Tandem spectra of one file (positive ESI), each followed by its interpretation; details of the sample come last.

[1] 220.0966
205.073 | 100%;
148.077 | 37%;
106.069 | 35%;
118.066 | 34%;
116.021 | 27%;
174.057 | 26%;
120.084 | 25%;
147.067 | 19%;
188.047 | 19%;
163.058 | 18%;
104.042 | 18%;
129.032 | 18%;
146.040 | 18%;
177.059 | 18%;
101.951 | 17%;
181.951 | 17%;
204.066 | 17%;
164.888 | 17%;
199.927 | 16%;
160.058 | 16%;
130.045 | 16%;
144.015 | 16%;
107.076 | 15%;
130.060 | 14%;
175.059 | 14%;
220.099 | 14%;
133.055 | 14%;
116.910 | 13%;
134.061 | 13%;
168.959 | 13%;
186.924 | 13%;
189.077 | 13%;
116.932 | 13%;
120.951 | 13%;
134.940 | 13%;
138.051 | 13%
Composition C12H14NO3+; not identified further. Much of the strong signal is not assigned to this ion. It comes off at 175 s.

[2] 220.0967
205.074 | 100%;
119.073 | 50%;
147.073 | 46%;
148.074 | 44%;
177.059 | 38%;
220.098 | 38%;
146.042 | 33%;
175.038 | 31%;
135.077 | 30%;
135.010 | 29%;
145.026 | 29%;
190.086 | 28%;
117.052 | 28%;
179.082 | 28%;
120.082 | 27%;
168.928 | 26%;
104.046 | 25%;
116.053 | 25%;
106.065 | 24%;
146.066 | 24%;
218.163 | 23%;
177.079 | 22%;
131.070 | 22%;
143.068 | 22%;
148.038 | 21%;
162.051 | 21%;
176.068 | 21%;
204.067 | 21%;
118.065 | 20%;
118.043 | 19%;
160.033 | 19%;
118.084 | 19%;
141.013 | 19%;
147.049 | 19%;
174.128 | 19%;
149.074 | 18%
Composition C12H14NO3+; not identified further. Much of the strong signal is not assigned to this ion. It comes off at 208 s.

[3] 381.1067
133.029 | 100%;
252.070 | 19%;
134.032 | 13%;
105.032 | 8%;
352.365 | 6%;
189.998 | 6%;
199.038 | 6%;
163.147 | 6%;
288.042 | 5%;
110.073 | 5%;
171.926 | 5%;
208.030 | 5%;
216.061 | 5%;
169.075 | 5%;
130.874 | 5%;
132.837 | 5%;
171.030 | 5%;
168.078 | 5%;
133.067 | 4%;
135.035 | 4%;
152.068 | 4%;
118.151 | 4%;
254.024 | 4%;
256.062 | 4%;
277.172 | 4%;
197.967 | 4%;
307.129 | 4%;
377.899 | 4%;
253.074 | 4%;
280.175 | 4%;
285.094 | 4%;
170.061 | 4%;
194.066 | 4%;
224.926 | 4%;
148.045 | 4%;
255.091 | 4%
[M+H]+ of C20H16N2O6, probably O=C1OC(N2C(=O)CCC2C(=O)Nc2ccc3c(c2)OCO3)c2ccccc21. Likely class: Carboxylic acids and derivatives. It comes off at 227 s.
Ranked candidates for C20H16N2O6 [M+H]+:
  O=C1OC(N2C(=O)CCC2C(=O)Nc2ccc3c(c2)OCO3)c2ccccc21, p=0.85
  not listed, p=0.15
Peak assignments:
  105.032 = C2H5N2O3+
  133.029 = C8H5O2+ (piece *C1OC(=O)c2ccccc21)
  133.067 = C9H9O+
  169.075 = C11H9N2+
  171.030 = C7H7O5+
  199.038 = C12H7O3+
  256.062 = C14H10NO4+

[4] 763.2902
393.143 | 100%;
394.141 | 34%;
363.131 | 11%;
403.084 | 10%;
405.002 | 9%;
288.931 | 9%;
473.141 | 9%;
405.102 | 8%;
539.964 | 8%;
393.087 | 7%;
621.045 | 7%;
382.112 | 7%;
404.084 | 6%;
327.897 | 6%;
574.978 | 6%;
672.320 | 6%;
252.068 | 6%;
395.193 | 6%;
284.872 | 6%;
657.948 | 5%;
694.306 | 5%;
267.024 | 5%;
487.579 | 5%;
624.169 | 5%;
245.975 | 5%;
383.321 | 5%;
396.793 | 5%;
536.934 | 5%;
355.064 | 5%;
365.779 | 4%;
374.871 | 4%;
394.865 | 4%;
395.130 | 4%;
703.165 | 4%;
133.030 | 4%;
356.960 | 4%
[2M+Na]+ of C20H22N2O5; best candidate, uncertain: NC(=O)C1CCN(C(=O)COc2ccc3c4c(c(=O)oc3c2)CCC4)CC1. This ion alone may not settle the call. It comes off at 238 s.
Peak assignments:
  133.030 = C8H5O2+
  624.169 = C33H26N3O10+

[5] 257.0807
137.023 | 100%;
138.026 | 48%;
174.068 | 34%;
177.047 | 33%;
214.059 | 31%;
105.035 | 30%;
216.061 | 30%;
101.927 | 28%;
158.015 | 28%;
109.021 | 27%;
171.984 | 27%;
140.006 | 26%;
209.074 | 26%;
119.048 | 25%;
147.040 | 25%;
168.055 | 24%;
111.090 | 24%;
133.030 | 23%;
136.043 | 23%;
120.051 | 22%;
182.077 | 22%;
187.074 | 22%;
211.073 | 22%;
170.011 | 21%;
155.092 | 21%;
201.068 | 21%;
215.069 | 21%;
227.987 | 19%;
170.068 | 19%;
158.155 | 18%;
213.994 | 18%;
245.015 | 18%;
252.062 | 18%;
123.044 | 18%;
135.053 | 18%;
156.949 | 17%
Ion formula probably C15H13O4+. Much of the strong signal is not assigned to this ion. It comes off at 242 s.

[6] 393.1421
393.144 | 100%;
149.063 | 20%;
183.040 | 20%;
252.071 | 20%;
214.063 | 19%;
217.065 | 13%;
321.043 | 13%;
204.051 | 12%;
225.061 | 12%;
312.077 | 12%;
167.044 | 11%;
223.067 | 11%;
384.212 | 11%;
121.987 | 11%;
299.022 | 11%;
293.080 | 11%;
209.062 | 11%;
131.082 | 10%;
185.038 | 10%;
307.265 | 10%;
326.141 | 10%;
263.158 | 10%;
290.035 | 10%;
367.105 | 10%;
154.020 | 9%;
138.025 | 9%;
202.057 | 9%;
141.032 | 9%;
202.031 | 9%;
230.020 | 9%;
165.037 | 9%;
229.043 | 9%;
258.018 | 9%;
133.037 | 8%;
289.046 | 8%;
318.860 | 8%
Composition C20H22N2NaO5+; not identified further. Likely class: Coumarins and derivatives. This ion alone may not settle the call. It comes off at 245 s.
Peak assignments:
  133.037 = C5H6N2NaO+
  209.062 = C14H9O2+
  289.046 = C16H10NaO4+
  326.141 = C19H20NO4+
  393.144 = C20H22N2NaO5+ precursor

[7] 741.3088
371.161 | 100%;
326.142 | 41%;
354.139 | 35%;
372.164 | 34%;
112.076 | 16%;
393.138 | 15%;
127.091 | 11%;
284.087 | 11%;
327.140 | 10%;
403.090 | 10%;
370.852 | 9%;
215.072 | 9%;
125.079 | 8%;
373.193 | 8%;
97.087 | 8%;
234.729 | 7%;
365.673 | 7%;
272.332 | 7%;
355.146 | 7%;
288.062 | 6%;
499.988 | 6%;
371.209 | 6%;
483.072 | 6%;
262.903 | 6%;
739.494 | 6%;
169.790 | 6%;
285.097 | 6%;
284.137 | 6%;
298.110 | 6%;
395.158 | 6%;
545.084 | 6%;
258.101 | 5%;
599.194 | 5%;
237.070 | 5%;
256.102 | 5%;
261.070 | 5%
Tentatively NC(=O)C1CCN(C(=O)COc2ccc3c4c(c(=O)oc3c2)CCC4)CC1 or a related isomer (C20H22N2O5, [2M+H]+). This ion alone may not settle the call. It comes off at 245 s.
Peak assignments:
  112.076 = C6H10NO+
  215.072 = C13H11O3+
  256.102 = C8H18NO8+
  284.087 = C11H14N3O6+
  284.137 = C10H22NO8+
  288.062 = C13H10N3O5+
  298.110 = C17H16NO4+
  354.139 = C13H24NO10+
  483.072 = C27H15O9+
  599.194 = C34H31O10+

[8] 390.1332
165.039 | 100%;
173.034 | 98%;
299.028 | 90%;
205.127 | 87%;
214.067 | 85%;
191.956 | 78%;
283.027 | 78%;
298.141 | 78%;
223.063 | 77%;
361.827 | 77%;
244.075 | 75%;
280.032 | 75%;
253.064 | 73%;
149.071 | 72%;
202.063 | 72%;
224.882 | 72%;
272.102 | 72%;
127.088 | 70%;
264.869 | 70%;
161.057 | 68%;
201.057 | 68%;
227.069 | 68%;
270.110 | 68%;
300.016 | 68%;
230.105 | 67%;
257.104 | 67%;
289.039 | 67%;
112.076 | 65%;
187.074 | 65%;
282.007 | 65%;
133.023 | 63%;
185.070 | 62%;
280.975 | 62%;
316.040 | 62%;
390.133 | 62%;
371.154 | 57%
Ion formula probably C21H21NNaO5+. This ion alone may not settle the call. It comes off at 245 s.

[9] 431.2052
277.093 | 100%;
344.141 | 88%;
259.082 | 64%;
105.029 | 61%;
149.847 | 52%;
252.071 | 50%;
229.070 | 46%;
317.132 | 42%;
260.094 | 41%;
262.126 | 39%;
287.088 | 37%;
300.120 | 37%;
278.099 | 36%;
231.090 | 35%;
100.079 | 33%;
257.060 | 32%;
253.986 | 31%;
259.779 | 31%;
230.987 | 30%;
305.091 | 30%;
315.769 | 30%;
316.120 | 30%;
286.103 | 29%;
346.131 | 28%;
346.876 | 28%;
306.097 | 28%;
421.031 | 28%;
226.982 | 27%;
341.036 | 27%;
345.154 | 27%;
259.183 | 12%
Ion formula probably C23H28N4NaO3+. This ion alone may not settle the call. It comes off at 248 s.
Peak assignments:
  105.029 = C2H5N2O3+
  257.060 = C16H10NaO2+
  259.183 = C16H23N2O+
  262.126 = C18H16NO+
  277.093 = C15H14N2NaO2+
  287.088 = C15H12N4NaO+
  317.132 = C20H17N2O2+

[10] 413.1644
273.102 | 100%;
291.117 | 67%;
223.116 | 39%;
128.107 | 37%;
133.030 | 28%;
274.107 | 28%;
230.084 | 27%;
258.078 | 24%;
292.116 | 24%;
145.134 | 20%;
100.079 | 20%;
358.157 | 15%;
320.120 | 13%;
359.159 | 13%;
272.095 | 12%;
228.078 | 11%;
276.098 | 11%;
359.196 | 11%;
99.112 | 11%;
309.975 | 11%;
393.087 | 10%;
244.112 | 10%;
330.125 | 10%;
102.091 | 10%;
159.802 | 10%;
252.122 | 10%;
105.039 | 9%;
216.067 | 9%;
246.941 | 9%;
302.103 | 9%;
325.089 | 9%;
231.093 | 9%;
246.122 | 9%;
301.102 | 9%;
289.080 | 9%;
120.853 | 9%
Ranked ion formulas (unconfirmed): C21H25N4O3S+ (score 0.15, explains 85%). It comes off at 249 s.

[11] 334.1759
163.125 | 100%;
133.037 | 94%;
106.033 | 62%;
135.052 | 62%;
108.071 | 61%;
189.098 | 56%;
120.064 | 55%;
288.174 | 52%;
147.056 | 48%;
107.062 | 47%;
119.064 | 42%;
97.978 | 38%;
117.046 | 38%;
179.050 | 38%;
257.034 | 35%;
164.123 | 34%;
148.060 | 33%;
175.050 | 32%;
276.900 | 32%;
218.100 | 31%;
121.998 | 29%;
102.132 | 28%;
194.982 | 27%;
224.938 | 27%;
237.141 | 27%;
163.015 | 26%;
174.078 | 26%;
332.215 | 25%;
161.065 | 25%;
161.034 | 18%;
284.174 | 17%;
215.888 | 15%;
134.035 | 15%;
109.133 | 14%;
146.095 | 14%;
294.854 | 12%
Ion formula probably C17H24N3O4+. It comes off at 256 s.
Ranked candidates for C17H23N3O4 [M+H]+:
  CC(C)C(NC(=O)N1c2ccccc2NC(=O)C1C(C)C)C(=O)O, p=0.13
  not listed, p=0.87
Peak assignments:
  107.062 = C6H7N2+
  117.046 = C7H5N2+
  120.064 = C4H10NO3+
  121.998 = C4N3O2+
  134.035 = C6H4N3O+
  147.056 = C8H7N2O+
  148.060 = C5H10NO4+
  161.034 = C8H5N2O2+
  163.125 = C10H15N2+
  174.078 = C7H12NO4+
  175.050 = C9H7N2O2+
  179.050 = C13H7O+
  237.141 = C16H17N2+
  288.174 = C16H22N3O2+

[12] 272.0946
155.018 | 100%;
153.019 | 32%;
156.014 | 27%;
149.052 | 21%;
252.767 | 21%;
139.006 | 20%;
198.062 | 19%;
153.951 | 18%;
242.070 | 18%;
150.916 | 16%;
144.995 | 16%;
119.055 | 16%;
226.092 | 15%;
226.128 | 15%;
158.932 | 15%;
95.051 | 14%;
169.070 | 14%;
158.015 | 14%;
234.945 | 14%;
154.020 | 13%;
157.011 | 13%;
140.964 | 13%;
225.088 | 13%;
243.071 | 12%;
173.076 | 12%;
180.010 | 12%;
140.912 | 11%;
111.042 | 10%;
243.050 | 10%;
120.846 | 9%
Precursor loses CH2O2 to 226.092. Ranked ion formulas (unconfirmed): C12H18NO4S+ (score 0.21, explains 53%). It comes off at 268 s.

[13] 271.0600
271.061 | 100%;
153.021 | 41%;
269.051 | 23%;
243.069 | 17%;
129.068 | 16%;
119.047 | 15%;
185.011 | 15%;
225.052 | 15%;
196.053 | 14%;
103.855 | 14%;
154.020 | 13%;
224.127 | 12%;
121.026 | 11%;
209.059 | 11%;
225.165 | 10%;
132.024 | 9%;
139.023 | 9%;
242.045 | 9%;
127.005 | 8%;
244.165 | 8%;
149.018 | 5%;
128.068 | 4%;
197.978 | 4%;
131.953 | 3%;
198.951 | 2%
Ion formula probably C15H11O5+. Much of the strong signal is not assigned to this ion. It comes off at 269 s.

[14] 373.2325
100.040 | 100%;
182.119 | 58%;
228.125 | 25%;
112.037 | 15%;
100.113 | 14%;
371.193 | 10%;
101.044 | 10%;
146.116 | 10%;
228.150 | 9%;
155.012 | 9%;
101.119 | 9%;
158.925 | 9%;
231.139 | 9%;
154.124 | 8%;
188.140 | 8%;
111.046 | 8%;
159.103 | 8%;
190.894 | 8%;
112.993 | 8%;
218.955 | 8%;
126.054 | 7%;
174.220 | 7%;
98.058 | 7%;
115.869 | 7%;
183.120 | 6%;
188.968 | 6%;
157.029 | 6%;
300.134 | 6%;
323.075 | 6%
By mass alone: 111.046 C6H7O2+, 100.113 C6H14N+. It comes off at 273 s.

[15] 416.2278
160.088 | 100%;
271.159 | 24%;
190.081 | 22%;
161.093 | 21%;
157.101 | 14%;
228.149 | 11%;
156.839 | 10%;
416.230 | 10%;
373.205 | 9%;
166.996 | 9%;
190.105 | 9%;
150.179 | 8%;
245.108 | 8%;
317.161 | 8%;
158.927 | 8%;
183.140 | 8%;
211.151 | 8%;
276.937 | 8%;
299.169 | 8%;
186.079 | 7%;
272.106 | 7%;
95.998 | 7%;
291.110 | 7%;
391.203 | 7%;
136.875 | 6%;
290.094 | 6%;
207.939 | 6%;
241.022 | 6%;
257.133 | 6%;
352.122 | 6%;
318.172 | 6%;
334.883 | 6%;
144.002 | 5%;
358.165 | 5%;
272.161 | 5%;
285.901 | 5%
C21H30N5O4+; most likely C21H29N5O4 as [M+H]+. No structure assigned. Likely class: Carboxylic acids and derivatives. It comes off at 273 s.
Ranked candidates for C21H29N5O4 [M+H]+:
  CC(C)CC(NC(=O)N1CCn2c1nc1ccccc12)C(=O)NC(C(=O)O)C(C)C, p=0.20
  CCC(C)C(NC(=O)N1CCn2c1nc1ccccc12)C(=O)NC(C(=O)O)C(C)C, p=0.17
  CC(C)CC(NC(=O)C(NC(=O)N1CCn2c1nc1ccccc12)C(C)C)C(=O)O, p=0.09
  CCC(C)C(NC(=O)C(NC(=O)N1CCn2c1nc1ccccc12)C(C)C)C(=O)O, p=0.05
  CC(C)C(NC(=O)CCCCCNC(=O)N1CCn2c1nc1ccccc12)C(=O)O, p=0.05
  not listed, p=0.44
Peak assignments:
  157.101 = C12H13+
  160.088 = C9H10N3+
  183.140 = C11H19O2+
  186.079 = C9H8N5+
  190.081 = C6H12N3O4+
  211.151 = C16H19+
  228.149 = C14H18N3+
  271.159 = C15H19N4O+
  299.169 = C13H23N4O4+
  317.161 = C16H21N4O3+
  416.230 = C21H30N5O4+ precursor

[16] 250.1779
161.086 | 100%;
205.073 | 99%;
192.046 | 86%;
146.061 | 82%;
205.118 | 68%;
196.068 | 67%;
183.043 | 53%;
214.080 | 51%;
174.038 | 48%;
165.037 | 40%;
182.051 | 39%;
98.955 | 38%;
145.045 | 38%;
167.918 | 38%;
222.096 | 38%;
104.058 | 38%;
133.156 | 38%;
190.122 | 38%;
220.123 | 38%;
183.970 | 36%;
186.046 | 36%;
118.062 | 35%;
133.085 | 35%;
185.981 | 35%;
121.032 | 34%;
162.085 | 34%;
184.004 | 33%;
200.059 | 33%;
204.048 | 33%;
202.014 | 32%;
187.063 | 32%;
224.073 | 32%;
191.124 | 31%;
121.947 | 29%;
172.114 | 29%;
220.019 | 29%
Ion formula probably C13H25NNaO2+. This ion alone may not settle the call. Much of the strong signal is not assigned to this ion. It comes off at 282 s.

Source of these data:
MS platform: maXis
Run type: standard
Method: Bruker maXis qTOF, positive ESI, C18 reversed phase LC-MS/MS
Material: natural product library compound MLS001049035
Title: NIH Natural Products Library
